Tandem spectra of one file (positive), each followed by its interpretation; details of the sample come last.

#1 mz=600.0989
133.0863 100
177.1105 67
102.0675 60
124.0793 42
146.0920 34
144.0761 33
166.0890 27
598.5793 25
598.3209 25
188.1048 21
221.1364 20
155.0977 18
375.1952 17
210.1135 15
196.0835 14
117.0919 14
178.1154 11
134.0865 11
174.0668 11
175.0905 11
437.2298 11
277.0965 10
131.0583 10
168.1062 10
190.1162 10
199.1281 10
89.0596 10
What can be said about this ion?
Small ions: 117.0919 C6H13O2+, 89.0596 C4H9O2+. Formula: undetermined. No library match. Eluted at 352 s.

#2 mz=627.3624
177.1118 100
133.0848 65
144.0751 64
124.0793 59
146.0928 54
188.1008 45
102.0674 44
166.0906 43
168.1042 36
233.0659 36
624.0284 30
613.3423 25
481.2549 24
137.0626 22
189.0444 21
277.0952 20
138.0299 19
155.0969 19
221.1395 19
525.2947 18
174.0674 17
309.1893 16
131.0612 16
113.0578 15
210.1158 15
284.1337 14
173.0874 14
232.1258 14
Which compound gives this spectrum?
Small ions: 144.0751 C5H10N3O2+. Formula: undetermined. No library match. Eluted at 398 s.

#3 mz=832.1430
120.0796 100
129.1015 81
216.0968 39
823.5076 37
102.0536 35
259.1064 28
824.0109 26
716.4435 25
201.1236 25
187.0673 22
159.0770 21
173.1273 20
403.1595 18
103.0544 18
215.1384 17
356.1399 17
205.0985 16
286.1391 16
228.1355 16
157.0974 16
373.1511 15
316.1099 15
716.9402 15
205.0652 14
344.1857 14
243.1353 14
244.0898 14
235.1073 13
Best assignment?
Small ions: 103.0544 C8H7+, 102.0536 C4H8NO2+. Formula: undetermined. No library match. Eluted at 414 s.

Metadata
Species: Homo sapiens
Mass spectrometer: maXis
Preparation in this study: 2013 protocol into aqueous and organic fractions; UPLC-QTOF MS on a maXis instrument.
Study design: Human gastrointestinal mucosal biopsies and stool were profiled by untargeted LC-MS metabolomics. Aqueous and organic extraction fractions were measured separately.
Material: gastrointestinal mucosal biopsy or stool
Method: aqueous extract, maXis
Project: Human dataset
Repository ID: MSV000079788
